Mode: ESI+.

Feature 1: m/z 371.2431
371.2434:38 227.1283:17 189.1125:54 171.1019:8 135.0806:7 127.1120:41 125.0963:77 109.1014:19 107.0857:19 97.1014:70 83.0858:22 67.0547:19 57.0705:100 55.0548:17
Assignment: Tentative composition C20H35O6+. Retention time: 409 s.
Peaks:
- 371.2434 = precursor
- 227.1283 = C12H19O4+
- 189.1125 = C9H17O4+
- 171.1019 = C9H15O3+
- 127.1120 = C8H15O+
- 109.1014 = C8H13+
- 107.0857 = C8H11+
- 97.1014 = C7H13+
- 83.0858 = C6H11+
- 67.0547 = C5H7+
- 57.0705 = C4H9+
- 55.0548 = C4H7+

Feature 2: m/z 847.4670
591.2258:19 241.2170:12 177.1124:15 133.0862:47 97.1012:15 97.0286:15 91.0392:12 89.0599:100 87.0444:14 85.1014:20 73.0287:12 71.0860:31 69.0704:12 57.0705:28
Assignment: Low-mass fragments fit 97.1012 C7H13+, 97.0286 C5H5O2+, 91.0392 C3H7O3+, 89.0599 C4H9O2+, 87.0444 C4H7O2+, 85.1014 C6H13+, 73.0287 C3H5O2+, 71.0860 C5H11+, 69.0704 C5H9+, 57.0705 C4H9+. Retention time: 407 s.

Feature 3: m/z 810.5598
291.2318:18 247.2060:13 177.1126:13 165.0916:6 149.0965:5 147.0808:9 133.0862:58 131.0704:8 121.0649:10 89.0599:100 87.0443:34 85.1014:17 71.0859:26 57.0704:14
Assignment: [M+NH4]+ of C41H76O14; a weak lead is CCCCCCCCCc1ccc(OCCOCCOCCOCCOCCOCCOCCOCCOCCOCCOCCOCCOCCO)cc1 or something close to it. Retention time: 407 s.
Peaks:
- 291.2318 = C19H31O2+
- 247.2060 = C17H27O+
- 177.1126 = C8H17O4+
- 165.0916 = C10H13O2+
- 149.0965 = C10H13O+
- 147.0808 = C10H11O+
- 131.0704 = C6H11O3+
- 121.0649 = C8H9O+
- 89.0599 = C4H9O2+
- 87.0443 = C4H7O2+
- 85.1014 = C6H13+
- 71.0859 = C5H11+
- 57.0704 = C4H9+
Chance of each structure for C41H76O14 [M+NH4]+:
- 23% CCCCCCCCCc1ccc(OCCOCCOCCOCCOCCOCCOCCOCCOCCOCCOCCOCCOCCO)cc1
- 5% CCCCCCC(C)(C)c1ccc(OCCOCCOCCOCCOCCOCCOCCOCCOCCOCCOCCOCCOCCO)cc1
- 5% CCC(C)CCC(CC)c1ccc(OCCOCCOCCOCCOCCOCCOCCOCCOCCOCCOCCOCCOCCO)cc1
- 3% CCCCCC(C)(CC)c1ccc(OCCOCCOCCOCCOCCOCCOCCOCCOCCOCCOCCOCCOCCO)cc1
- 64% other

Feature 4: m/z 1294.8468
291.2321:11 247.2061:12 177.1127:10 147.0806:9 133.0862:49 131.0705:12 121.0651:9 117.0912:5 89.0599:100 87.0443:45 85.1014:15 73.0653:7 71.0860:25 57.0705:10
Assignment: Low-mass fragments fit 131.0705 C6H11O3+, 121.0651 C8H9O+, 117.0912 C6H13O2+, 89.0599 C4H9O2+, 87.0443 C4H7O2+, 85.1014 C6H13+, 73.0653 C4H9O+, 71.0860 C5H11+, 57.0705 C4H9+. Retention time: 398 s.

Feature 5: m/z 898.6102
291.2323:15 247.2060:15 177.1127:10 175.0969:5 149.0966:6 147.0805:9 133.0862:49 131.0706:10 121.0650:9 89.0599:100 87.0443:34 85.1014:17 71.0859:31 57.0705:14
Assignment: [M+NH4]+ of C45H84O16; a weak lead is CCCCCCCCCc1ccc(OCCOCCOCCOCCOCCOCCOCCOCCOCCOCCOCCOCCOCCOCCOCCO)cc1 or something close to it. Retention time: 405 s.
Peaks:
- 291.2323 = C19H31O2+
- 247.2060 = C17H27O+
- 177.1127 = C8H17O4+
- 175.0969 = C8H15O4+
- 149.0966 = C10H13O+
- 147.0805 = C10H11O+
- 131.0706 = C6H11O3+
- 121.0650 = C8H9O+
- 89.0599 = C4H9O2+
- 87.0443 = C4H7O2+
- 85.1014 = C6H13+
- 71.0859 = C5H11+
- 57.0705 = C4H9+
Chance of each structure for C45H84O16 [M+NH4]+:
- 39% CCCCCCCCCc1ccc(OCCOCCOCCOCCOCCOCCOCCOCCOCCOCCOCCOCCOCCOCCOCCO)cc1
- 4% CCC(C)CCC(CC)c1ccc(OCCOCCOCCOCCOCCOCCOCCOCCOCCOCCOCCOCCOCCOCCOCCO)cc1
- 57% other

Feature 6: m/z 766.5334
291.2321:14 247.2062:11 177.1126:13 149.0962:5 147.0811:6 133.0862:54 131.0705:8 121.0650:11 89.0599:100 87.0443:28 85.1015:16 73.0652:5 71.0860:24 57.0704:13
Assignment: [M+NH4]+ of C39H72O13; a weak lead is CCCCCCCCCc1ccc(OCCOCCOCCOCCOCCOCCOCCOCCOCCOCCOCCOCCO)cc1 or something close to it. Retention time: 409 s.
Peaks:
- 291.2321 = C19H31O2+
- 247.2062 = C17H27O+
- 177.1126 = C8H17O4+
- 149.0962 = C10H13O+
- 147.0811 = C10H11O+
- 131.0705 = C6H11O3+
- 121.0650 = C8H9O+
- 89.0599 = C4H9O2+
- 87.0443 = C4H7O2+
- 85.1015 = C6H13+
- 73.0652 = C4H9O+
- 71.0860 = C5H11+
- 57.0704 = C4H9+
Chance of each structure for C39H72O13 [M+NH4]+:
- 33% CCCCCCCCCc1ccc(OCCOCCOCCOCCOCCOCCOCCOCCOCCOCCOCCOCCO)cc1
- 4% CCCCCCC(C)(C)c1ccc(OCCOCCOCCOCCOCCOCCOCCOCCOCCOCCOCCOCCO)cc1
- 63% other

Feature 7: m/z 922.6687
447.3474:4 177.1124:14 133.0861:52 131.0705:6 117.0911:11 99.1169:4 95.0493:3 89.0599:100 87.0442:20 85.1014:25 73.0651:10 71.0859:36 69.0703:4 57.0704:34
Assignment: [M+NH4]+ of C45H92O17; a weak lead is CCCCCCCCCCCCCOCCOCCOCCOCCOCCOCCOCCOCCOCCOCCOCCOCCOCCOCCOCCOCCO or something close to it. Retention time: 415 s.
Peaks:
- 447.3474 = C28H47O4+
- 177.1124 = C8H17O4+
- 131.0705 = C6H11O3+
- 117.0911 = C6H13O2+
- 89.0599 = C4H9O2+
- 87.0442 = C4H7O2+
- 85.1014 = C6H13+
- 73.0651 = C4H9O+
- 71.0859 = C5H11+
- 69.0703 = C5H9+
- 57.0704 = C4H9+
Chance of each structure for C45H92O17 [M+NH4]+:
- 33% CCCCCCCCCCCCCOCCOCCOCCOCCOCCOCCOCCOCCOCCOCCOCCOCCOCCOCCOCCOCCO
- 9% CC(C)CCCCCCCCCCOCCOCCOCCOCCOCCOCCOCCOCCOCCOCCOCCOCCOCCOCCOCCOCCO
- 58% other

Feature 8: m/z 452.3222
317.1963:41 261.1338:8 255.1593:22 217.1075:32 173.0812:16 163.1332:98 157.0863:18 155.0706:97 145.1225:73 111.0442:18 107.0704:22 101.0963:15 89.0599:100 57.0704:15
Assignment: Likely Bis[2-(2-butoxyethoxy)ethyl] hexandioate, CCCCOCCOCCOC(=O)CCCCC(=O)OCCOCCOCCCC (C22H42O8, [M+NH4]+). Retention time: 386 s.
Peaks:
- 217.1075 = C10H17O5+
- 173.0812 = C8H13O4+
- 163.1332 = C8H19O3+
- 157.0863 = C8H13O3+
- 155.0706 = C8H11O3+
- 145.1225 = C8H17O2+
- 111.0442 = C6H7O2+
- 107.0704 = C4H11O3+
- 101.0963 = C6H13O+
- 89.0599 = C4H9O2+
- 57.0704 = C4H9+
Chance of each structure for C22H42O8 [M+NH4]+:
- 71% Bis[2-(2-butoxyethoxy)ethyl] hexandioate, CCCCOCCOCCOC(=O)CCCCC(=O)OCCOCCOCCCC
- 3% bis[2-(2-butoxyethoxy)ethyl] 2-propylpropanedioate, CCCCOCCOCCOC(=O)C(CCC)C(=O)OCCOCCOCCCC
- 26% other

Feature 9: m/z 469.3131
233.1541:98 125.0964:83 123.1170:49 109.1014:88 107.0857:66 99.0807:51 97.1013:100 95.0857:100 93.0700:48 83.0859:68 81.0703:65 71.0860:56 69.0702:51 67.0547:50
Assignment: Low-mass fragments fit 123.1170 C9H15+, 109.1014 C8H13+, 107.0857 C8H11+, 99.0807 C6H11O+, 97.1013 C7H13+, 95.0857 C7H11+, 93.0700 C7H9+, 83.0859 C6H11+, 81.0703 C6H9+, 71.0860 C5H11+, 69.0702 C5H9+, 67.0547 C5H7+. Retention time: 384 s.

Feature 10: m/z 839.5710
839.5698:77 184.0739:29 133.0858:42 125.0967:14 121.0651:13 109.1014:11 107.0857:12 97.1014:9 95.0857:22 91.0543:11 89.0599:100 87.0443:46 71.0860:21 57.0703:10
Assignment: Tentative composition C41H84NaO15+. Another ion of the same compound would help confirm this. Retention time: 410 s.
Peaks:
- 839.5698 = precursor
- 184.0739 = C9H12O4+•
- 121.0651 = C8H9O+
- 109.1014 = C8H13+
- 107.0857 = C8H11+
- 97.1014 = C7H13+
- 95.0857 = C7H11+
- 91.0543 = C7H7+
- 89.0599 = C4H9O2+
- 87.0443 = C4H7O2+
- 71.0860 = C5H11+
- 57.0703 = C4H9+

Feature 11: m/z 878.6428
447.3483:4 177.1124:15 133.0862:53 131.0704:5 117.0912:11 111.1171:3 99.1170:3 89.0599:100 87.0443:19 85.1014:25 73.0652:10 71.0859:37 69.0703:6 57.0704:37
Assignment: [M+NH4]+ of C43H88O16; a weak lead is CCCCCCCCCCCCCOCCOCCOCCOCCOCCOCCOCCOCCOCCOCCOCCOCCOCCOCCOCCO or something close to it. Likely class: Organooxygen compounds. Retention time: 413 s.
Peaks:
- 447.3483 = C28H47O4+
- 177.1124 = C8H17O4+
- 131.0704 = C6H11O3+
- 117.0912 = C6H13O2+
- 89.0599 = C4H9O2+
- 87.0443 = C4H7O2+
- 85.1014 = C6H13+
- 73.0652 = C4H9O+
- 71.0859 = C5H11+
- 69.0703 = C5H9+
- 57.0704 = C4H9+
Chance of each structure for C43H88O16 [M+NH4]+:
- 28% CCCCCCCCCCCCCOCCOCCOCCOCCOCCOCCOCCOCCOCCOCCOCCOCCOCCOCCOCCO
- 7% CC(C)CCCCCCCCCCOCCOCCOCCOCCOCCOCCOCCOCCOCCOCCOCCOCCOCCOCCOCCO
- 65% other

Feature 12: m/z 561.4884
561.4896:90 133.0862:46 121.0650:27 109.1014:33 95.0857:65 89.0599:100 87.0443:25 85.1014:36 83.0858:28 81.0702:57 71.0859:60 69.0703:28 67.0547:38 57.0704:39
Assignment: Tentative composition C36H65O4+. Retention time: 401 s.
Peaks:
- 561.4896 = precursor
- 121.0650 = C8H9O+
- 109.1014 = C8H13+
- 95.0857 = C7H11+
- 87.0443 = C4H7O2+
- 85.1014 = C6H13+
- 83.0858 = C6H11+
- 81.0702 = C6H9+
- 71.0859 = C5H11+
- 69.0703 = C5H9+
- 67.0547 = C5H7+
- 57.0704 = C4H9+

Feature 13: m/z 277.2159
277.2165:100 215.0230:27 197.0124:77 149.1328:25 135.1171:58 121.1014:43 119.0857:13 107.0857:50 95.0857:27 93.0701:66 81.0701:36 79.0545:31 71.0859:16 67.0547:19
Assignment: Ion formula C18H29O2+; adduct and structure open. Retention time: 391 s.
Peaks:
- 277.2165 = precursor
- 149.1328 = C11H17+
- 135.1171 = C10H15+
- 119.0857 = C9H11+
- 107.0857 = C8H11+
- 95.0857 = C7H11+
- 93.0701 = C7H9+
- 81.0701 = C6H9+
- 79.0545 = C6H7+
- 71.0859 = C5H11+
- 67.0547 = C5H7+

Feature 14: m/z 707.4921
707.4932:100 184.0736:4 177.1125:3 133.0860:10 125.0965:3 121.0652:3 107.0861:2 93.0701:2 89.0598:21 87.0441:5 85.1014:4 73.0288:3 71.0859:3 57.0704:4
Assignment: Ion C35H72NaO12+, likely [M+Na]+ of C35H72O12; structure open. Likely class: Organooxygen compounds. Another ion of the same compound would help confirm this. Retention time: 415 s.
Peaks:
- 707.4932 = precursor
- 184.0736 = C9H12O4+•
- 177.1125 = C8H17O4+
- 121.0652 = C8H9O+
- 107.0861 = C8H11+
- 93.0701 = C7H9+
- 89.0598 = C4H9O2+
- 87.0441 = C4H7O2+
- 85.1014 = C6H13+
- 73.0288 = C3H5O2+
- 71.0859 = C5H11+
- 57.0704 = C4H9+

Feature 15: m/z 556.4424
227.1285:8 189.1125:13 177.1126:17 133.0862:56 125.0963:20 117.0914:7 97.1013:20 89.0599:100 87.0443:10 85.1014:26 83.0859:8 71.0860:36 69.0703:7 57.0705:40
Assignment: Likely Octaethylene glycol monododecyl ether, CCCCCCCCCCCCOCCOCCOCCOCCOCCOCCOCCOCCO or a close isomer (C28H58O9, [M+NH4]+). Likely class: Organooxygen compounds. Retention time: 405 s.
Peaks:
- 227.1285 = C12H19O4+
- 189.1125 = C9H17O4+
- 177.1126 = C8H17O4+
- 117.0914 = C6H13O2+
- 97.1013 = C7H13+
- 89.0599 = C4H9O2+
- 87.0443 = C4H7O2+
- 85.1014 = C6H13+
- 83.0859 = C6H11+
- 71.0860 = C5H11+
- 69.0703 = C5H9+
- 57.0705 = C4H9+
Chance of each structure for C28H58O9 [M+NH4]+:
- 72% Octaethylene glycol monododecyl ether, CCCCCCCCCCCCOCCOCCOCCOCCOCCOCCOCCOCCO
- 28% other

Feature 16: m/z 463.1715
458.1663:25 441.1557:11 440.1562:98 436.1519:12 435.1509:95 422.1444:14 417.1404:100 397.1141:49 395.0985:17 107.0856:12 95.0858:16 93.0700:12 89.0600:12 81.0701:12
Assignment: Low-mass fragments fit 107.0856 C8H11+, 95.0858 C7H11+, 93.0700 C7H9+, 89.0600 C4H9O2+, 81.0701 C6H9+. Retention time: 387 s.

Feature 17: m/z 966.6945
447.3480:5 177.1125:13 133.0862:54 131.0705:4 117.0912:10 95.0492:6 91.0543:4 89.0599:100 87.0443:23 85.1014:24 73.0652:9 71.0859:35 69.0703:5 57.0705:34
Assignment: [M+NH4]+ of C47H96O18; a weak lead is CCCCCCCCCCCCCOCCOCCOCCOCCOCCOCCOCCOCCOCCOCCOCCOCCOCCOCCOCCOCCOCCO or something close to it. Retention time: 414 s.
Peaks:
- 447.3480 = C28H47O4+
- 177.1125 = C8H17O4+
- 131.0705 = C6H11O3+
- 117.0912 = C6H13O2+
- 95.0492 = C6H7O+
- 91.0543 = C7H7+
- 89.0599 = C4H9O2+
- 87.0443 = C4H7O2+
- 85.1014 = C6H13+
- 73.0652 = C4H9O+
- 71.0859 = C5H11+
- 69.0703 = C5H9+
- 57.0705 = C4H9+
Chance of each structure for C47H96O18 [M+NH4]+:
- 28% CCCCCCCCCCCCCOCCOCCOCCOCCOCCOCCOCCOCCOCCOCCOCCOCCOCCOCCOCCOCCOCCO
- 15% CC(C)CCCCCCCCCCOCCOCCOCCOCCOCCOCCOCCOCCOCCOCCOCCOCCOCCOCCOCCOCCOCCO
- 57% other

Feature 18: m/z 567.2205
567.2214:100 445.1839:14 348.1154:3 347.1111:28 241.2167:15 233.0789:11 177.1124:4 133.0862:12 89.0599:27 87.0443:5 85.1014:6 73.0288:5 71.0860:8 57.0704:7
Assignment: Ion C29H36NaO10+, likely [M+Na]+ of C29H36O10; structure open. Retention time: 408 s.
Peaks:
- 567.2214 = precursor
- 445.1839 = C22H30NaO8+
- 347.1111 = C16H20NaO7+
- 241.2167 = C15H29O2+
- 233.0789 = C11H14NaO4+
- 177.1124 = C8H17O4+
- 89.0599 = C4H9O2+
- 87.0443 = C4H7O2+
- 85.1014 = C6H13+
- 73.0288 = C3H5O2+
- 71.0860 = C5H11+
- 57.0704 = C4H9+
Chance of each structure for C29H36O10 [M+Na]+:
- 23% 10-Deacetylbaccatin III, CC(=O)OC12COC1CC(O)C1(C)C(=O)C(O)C3=C(C)C(O)CC(O)(C(OC(=O)c4ccccc4)C21)C3(C)C
- 7% C=C(C)C12OC3(C)OC1C1C(O)C(C)(O)C(O)C4(O)C(O)C(C)=CC4C1(O3)C(C)C2OC(=O)c1ccccc1
- 70% other

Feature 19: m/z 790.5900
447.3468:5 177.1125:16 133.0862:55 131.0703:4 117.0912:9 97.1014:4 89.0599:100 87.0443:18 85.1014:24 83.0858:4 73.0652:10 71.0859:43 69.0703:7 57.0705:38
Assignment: Ion C39H84NO14+, likely [M+NH4]+ of C39H80O14; structure open. Likely class: Organooxygen compounds. Retention time: 410 s.
Peaks:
- 177.1125 = C8H17O4+
- 131.0703 = C6H11O3+
- 117.0912 = C6H13O2+
- 97.1014 = C7H13+
- 89.0599 = C4H9O2+
- 87.0443 = C4H7O2+
- 85.1014 = C6H13+
- 73.0652 = C4H9O+
- 71.0859 = C5H11+
- 69.0703 = C5H9+
- 57.0705 = C4H9+
Chance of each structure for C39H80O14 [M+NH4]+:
- 26% CCCCCCCCCCCCCOCCOCCOCCOCCOCCOCCOCCOCCOCCOCCOCCOCCOCCO
- 5% CC(C)CCCCCCCCCCOCCOCCOCCOCCOCCOCCOCCOCCOCCOCCOCCOCCOCCO
- 69% other

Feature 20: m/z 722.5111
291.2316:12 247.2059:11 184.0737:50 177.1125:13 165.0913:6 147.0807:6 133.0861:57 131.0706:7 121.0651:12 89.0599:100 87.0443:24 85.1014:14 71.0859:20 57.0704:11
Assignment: Tentative composition C41H73NO7P+. The call may need more than this one scan. Retention time: 411 s.
Peaks:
- 291.2316 = C19H31O2+
- 247.2059 = C17H27O+
- 184.0737 = C5H15NO4P+
- 165.0913 = C10H13O2+
- 147.0807 = C10H11O+
- 131.0706 = C6H11O3+
- 121.0651 = C8H9O+
- 87.0443 = C4H7O2+
- 85.1014 = C6H13+
- 71.0859 = C5H11+
- 57.0704 = C4H9+

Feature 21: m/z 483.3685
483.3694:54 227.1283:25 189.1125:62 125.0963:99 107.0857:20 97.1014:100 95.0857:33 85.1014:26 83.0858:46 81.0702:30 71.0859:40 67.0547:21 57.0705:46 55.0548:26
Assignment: Candidate ion formulas, none certain: C28H51O6+, score 0.89. Top candidate: [M+H]+ of C28H50O6. If C28H51O6+: fragments: 227.1283 C12H19O4+, 189.1125 C9H17O4+, 107.0857 C8H11+, 97.1014 C7H13+, 95.0857 C7H11+, 85.1014 C6H13+, 83.0858 C6H11+, 81.0702 C6H9+, 71.0859 C5H11+, 67.0547 C5H7+, 57.0705 C4H9+, 55.0548 C4H7+. Retention time: 401 s.

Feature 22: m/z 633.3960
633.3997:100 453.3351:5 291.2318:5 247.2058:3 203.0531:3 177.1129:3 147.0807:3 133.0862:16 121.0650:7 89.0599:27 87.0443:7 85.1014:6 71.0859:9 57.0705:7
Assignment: Losses from the precursor: C6H12O6 to 453.3351. Low-mass fragments fit 121.0650 C8H9O+, 89.0599 C4H9O2+, 87.0443 C4H7O2+, 85.1014 C6H13+, 71.0859 C5H11+, 57.0705 C4H9+. Candidate ion formulas, none certain: C31H57N2O11+, score 0.21. Retention time: 413 s.

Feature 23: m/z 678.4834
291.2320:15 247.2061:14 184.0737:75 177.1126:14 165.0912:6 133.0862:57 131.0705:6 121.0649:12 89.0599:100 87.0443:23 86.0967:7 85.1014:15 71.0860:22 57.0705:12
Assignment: Low-mass fragments fit 131.0705 C6H11O3+, 121.0649 C8H9O+, 89.0599 C4H9O2+, 87.0443 C4H7O2+, 86.0967 C5H12N+, 85.1014 C6H13+, 71.0860 C5H11+, 57.0705 C4H9+. Retention time: 411 s.

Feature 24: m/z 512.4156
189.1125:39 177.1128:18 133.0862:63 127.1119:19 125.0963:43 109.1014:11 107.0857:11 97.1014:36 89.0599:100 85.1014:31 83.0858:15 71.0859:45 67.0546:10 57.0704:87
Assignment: [M+NH4]+ of C26H54O8; a weak lead is Dodecylheptaglycol, CCCCCCCCCCCCOCCOCCOCCOCCOCCOCCOCCO or something close to it. Likely class: Organooxygen compounds. Retention time: 406 s.
Peaks:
- 189.1125 = C9H17O4+
- 177.1128 = C8H17O4+
- 127.1119 = C8H15O+
- 109.1014 = C8H13+
- 107.0857 = C8H11+
- 97.1014 = C7H13+
- 89.0599 = C4H9O2+
- 85.1014 = C6H13+
- 83.0858 = C6H11+
- 71.0859 = C5H11+
- 67.0546 = C5H7+
- 57.0704 = C4H9+
Chance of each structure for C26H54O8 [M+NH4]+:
- 50% Dodecylheptaglycol, CCCCCCCCCCCCOCCOCCOCCOCCOCCOCCOCCO
- 50% other

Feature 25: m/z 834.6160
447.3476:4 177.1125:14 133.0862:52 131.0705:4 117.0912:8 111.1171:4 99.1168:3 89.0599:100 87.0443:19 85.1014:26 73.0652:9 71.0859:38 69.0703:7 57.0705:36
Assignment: Ion C41H88NO15+, likely [M+NH4]+ of C41H84O15; structure open. Likely class: Organooxygen compounds. Retention time: 412 s.
Peaks:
- 447.3476 = C28H47O4+
- 177.1125 = C8H17O4+
- 131.0705 = C6H11O3+
- 117.0912 = C6H13O2+
- 89.0599 = C4H9O2+
- 87.0443 = C4H7O2+
- 85.1014 = C6H13+
- 73.0652 = C4H9O+
- 71.0859 = C5H11+
- 69.0703 = C5H9+
- 57.0705 = C4H9+
Chance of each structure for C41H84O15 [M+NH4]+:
- 28% CCCCCCCCCCCCCOCCOCCOCCOCCOCCOCCOCCOCCOCCOCCOCCOCCOCCOCCO
- 6% CC(C)CCCCCCCCCCOCCOCCOCCOCCOCCOCCOCCOCCOCCOCCOCCOCCOCCOCCO
- 66% other

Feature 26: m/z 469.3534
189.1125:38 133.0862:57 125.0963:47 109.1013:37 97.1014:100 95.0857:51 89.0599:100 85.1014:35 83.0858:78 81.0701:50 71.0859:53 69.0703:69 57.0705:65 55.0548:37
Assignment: Candidate ion formulas, none certain: C27H49O6+, score 0.79. Top candidate: [M+H]+ of C27H48O6. If C27H49O6+: peaks explained: 189.1125 C9H17O4+, 109.1013 C8H13+, 97.1014 C7H13+, 95.0857 C7H11+, 85.1014 C6H13+, 83.0858 C6H11+, 81.0701 C6H9+, 71.0859 C5H11+, 69.0703 C5H9+, 57.0705 C4H9+, 55.0548 C4H7+. Retention time: 408 s.

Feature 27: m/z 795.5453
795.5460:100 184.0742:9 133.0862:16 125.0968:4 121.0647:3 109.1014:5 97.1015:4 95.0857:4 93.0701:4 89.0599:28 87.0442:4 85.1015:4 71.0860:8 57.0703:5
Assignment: Low-mass fragments fit 109.1014 C8H13+, 97.1015 C7H13+, 95.0857 C7H11+, 93.0701 C7H9+, 89.0599 C4H9O2+, 87.0442 C4H7O2+, 85.1015 C6H13+, 71.0860 C5H11+, 57.0703 C4H9+. Retention time: 412 s.

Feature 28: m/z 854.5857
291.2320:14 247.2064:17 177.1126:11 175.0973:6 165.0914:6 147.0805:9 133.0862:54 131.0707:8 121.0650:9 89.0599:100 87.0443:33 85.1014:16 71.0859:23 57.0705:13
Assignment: [M+NH4]+ of C43H80O15; a weak lead is CCCCCCCCCc1ccc(OCCOCCOCCOCCOCCOCCOCCOCCOCCOCCOCCOCCOCCOCCO)cc1 or something close to it. Likely class: Phenol ethers. Retention time: 407 s.
Peaks:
- 291.2320 = C19H31O2+
- 247.2064 = C17H27O+
- 177.1126 = C8H17O4+
- 175.0973 = C8H15O4+
- 165.0914 = C10H13O2+
- 147.0805 = C10H11O+
- 131.0707 = C6H11O3+
- 121.0650 = C8H9O+
- 89.0599 = C4H9O2+
- 87.0443 = C4H7O2+
- 85.1014 = C6H13+
- 71.0859 = C5H11+
- 57.0705 = C4H9+
Chance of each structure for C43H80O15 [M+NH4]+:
- 33% CCCCCCCCCc1ccc(OCCOCCOCCOCCOCCOCCOCCOCCOCCOCCOCCOCCOCCOCCO)cc1
- 6% CCC(C)CCC(CC)c1ccc(OCCOCCOCCOCCOCCOCCOCCOCCOCCOCCOCCOCCOCCOCCO)cc1
- 4% CCCCCCC(C)(C)c1ccc(OCCOCCOCCOCCOCCOCCOCCOCCOCCOCCOCCOCCOCCOCCO)cc1
- 57% other

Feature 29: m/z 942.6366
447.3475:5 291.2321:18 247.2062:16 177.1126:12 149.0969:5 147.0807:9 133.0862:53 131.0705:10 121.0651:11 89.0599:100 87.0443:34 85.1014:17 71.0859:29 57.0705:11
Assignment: [M+NH4]+ of C47H88O17; a weak lead is CCCCCCCCCc1ccc(OCCOCCOCCOCCOCCOCCOCCOCCOCCOCCOCCOCCOCCOCCOCCOCCO)cc1 or something close to it. Retention time: 405 s.
Peaks:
- 447.3475 = C28H47O4+
- 291.2321 = C19H31O2+
- 247.2062 = C17H27O+
- 177.1126 = C8H17O4+
- 149.0969 = C10H13O+
- 147.0807 = C10H11O+
- 131.0705 = C6H11O3+
- 121.0651 = C8H9O+
- 89.0599 = C4H9O2+
- 87.0443 = C4H7O2+
- 85.1014 = C6H13+
- 71.0859 = C5H11+
- 57.0705 = C4H9+
Chance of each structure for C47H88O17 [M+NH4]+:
- 37% CCCCCCCCCc1ccc(OCCOCCOCCOCCOCCOCCOCCOCCOCCOCCOCCOCCOCCOCCOCCOCCO)cc1
- 7% CCCCCCC(C)(C)c1ccc(OCCOCCOCCOCCOCCOCCOCCOCCOCCOCCOCCOCCOCCOCCOCCOCCO)cc1
- 6% CCCCCC(C)(CC)c1ccc(OCCOCCOCCOCCOCCOCCOCCOCCOCCOCCOCCOCCOCCOCCOCCOCCO)cc1
- 6% CCCC(C)(CC(C)C)c1ccc(OCCOCCOCCOCCOCCOCCOCCOCCOCCOCCOCCOCCOCCOCCOCCOCCO)cc1
- 44% other

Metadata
MS platform: Q Exactive
Run type: blank
Method: C18 RP-UHPLC Q Exactive positive
Title: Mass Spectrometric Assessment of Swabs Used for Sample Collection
